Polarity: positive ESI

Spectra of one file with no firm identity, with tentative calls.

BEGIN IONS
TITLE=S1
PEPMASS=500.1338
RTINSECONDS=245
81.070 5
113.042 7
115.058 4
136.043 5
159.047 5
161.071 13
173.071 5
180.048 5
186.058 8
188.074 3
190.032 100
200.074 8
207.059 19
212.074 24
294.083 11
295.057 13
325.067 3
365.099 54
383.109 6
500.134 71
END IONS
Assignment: Ion C21H30N3O5S3+, likely [M+H]+ of C21H29N3O5S3; structure open.
Peaks: 500.134 precursor; 383.109 C17H23N2O4S2+; 365.099 C17H21N2O3S2+; 295.057 C13H15N2O2S2+; 294.083 C11H20NO4S2+; 212.074 C10H14NO2S+; 207.059 C10H11N2OS+; 200.074 C9H14NO2S+; 190.032 C10H8NOS+; 186.058 C8H12NO2S+; 180.048 C9H10NOS+; 173.071 C10H9N2O+; 161.071 C9H9N2O+; 159.047 C7H11O2S+; 136.043 C4H10NO2S+; 113.042 C6H9S+; 81.070 C6H9+

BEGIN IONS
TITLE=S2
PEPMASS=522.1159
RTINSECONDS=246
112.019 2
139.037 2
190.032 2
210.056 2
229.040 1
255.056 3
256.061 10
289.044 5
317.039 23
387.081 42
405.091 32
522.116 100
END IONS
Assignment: Ion C21H29N3NaO5S3+, likely [M+Na]+ of C21H29N3O5S3; structure open. Likely class: Carboxylic acids and derivatives.
Peaks: 522.116 precursor; 405.091 C17H22N2NaO4S2+; 387.081 C17H20N2NaO3S2+; 317.039 C13H14N2NaO2S2+; 289.044 C12H14N2NaOS2+; 210.056 C8H13NNaO2S+

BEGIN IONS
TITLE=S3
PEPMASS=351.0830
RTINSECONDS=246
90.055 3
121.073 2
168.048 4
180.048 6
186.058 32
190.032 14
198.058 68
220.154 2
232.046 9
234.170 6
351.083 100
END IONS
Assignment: Ion C16H19N2O3S2+, likely [M+H]+ of C16H18N2O3S2; structure open.
Peaks: 351.083 precursor; 232.046 C9H14NO2S2+; 198.058 C9H12NO2S+; 190.032 C10H8NOS+; 186.058 C8H12NO2S+; 180.048 C9H10NOS+; 168.048 C8H10NOS+; 90.055 C3H8NO2+

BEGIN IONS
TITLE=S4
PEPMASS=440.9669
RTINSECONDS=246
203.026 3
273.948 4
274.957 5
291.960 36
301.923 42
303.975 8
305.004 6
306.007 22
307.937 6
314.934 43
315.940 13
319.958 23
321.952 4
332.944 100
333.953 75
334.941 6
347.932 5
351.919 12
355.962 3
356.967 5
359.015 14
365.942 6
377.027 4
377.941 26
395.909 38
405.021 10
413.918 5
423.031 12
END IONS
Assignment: Reads as inorganic or metal-containing ion.

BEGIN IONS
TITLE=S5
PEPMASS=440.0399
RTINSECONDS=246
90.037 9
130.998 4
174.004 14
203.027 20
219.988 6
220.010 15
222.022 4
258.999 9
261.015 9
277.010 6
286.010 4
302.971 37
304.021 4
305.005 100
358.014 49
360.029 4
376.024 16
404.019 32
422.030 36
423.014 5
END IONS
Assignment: Best ion formula, uncertain: C17H18N3O5S3+.
Peaks: 423.014 C17H15N2O5S3+ (NH3 lost); 422.030 C17H16N3O4S3+ (H2O lost); 404.019 C17H14N3O3S3+ (2 H2O lost); 376.024 C16H14N3O2S3+ (CH2O2 + H2O lost); 360.029 C16H14N3OS3+ (CH4O4 lost); 358.014 C16H12N3OS3+ (CH6O4 lost); 305.005 C13H9N2O3S2+; 304.021 C13H10N3O2S2+; 302.971 C13H7N2OS3+; 286.010 C13H8N3OS2+; 277.010 C12H9N2O2S2+; 261.015 C12H9N2OS2+; 258.999 C12H7N2OS2+; 222.022 C10H8NO3S+; 220.010 C7H10NO3S2+; 219.988 C10H6NOS2+; 203.027 C10H7N2OS+; 174.004 C6H8NOS2+; 90.037 C3H8NS+

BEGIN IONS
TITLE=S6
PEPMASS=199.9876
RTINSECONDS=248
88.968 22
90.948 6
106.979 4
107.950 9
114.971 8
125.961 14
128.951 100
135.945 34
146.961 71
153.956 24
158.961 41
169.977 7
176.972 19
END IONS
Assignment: Reads as inorganic or metal-containing ion.

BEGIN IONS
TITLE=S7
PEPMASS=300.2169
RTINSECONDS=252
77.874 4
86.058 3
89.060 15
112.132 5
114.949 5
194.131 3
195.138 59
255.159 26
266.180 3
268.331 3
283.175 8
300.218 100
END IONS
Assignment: Best ion formula, uncertain: C16H30NO4+.
Peaks: 300.218 precursor; 255.159 C14H23O4+ (C2H7N lost); 195.138 C12H19O2+

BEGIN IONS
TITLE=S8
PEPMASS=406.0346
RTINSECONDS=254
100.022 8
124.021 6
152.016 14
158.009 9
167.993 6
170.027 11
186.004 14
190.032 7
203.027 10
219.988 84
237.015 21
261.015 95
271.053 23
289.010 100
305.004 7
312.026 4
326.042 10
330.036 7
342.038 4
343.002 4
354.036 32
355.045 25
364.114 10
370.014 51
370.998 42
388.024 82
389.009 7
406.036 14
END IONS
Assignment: Ion C17H16N3O3S3+, likely [M+H]+ of C17H15N3O3S3; structure open.
Peaks: 406.036 precursor; 389.009 C17H13N2O3S3+ (NH3 lost); 388.024 C17H14N3O2S3+ (H2O lost); 370.998 C17H11N2O2S3+ (H2O + NH3 lost); 370.014 C17H12N3OS3+ (2 H2O lost); 355.045 C17H13N3O2S2+•; 354.036 C17H12N3O2S2+ (H4OS lost); 343.002 C16H11N2OS3+ (CH5NO2 lost); 330.036 C15H12N3O2S2+ (C2H4OS lost); 326.042 C16H12N3OS2+ (CH4O2S lost); 305.004 C13H9N2O3S2+; 289.010 C13H9N2O2S2+; 271.053 C14H11N2O2S+; 261.015 C12H9N2OS2+; 237.015 C10H9N2OS2+; 219.988 C10H6NOS2+; 203.027 C10H7N2OS+; 190.032 C10H8NOS+; 186.004 C7H8NOS2+; 170.027 C7H8NO2S+; 167.993 C7H6NS2+; 158.009 C6H8NS2+; 152.016 C7H6NOS+; 124.021 C6H6NS+; 100.022 C4H6NS+
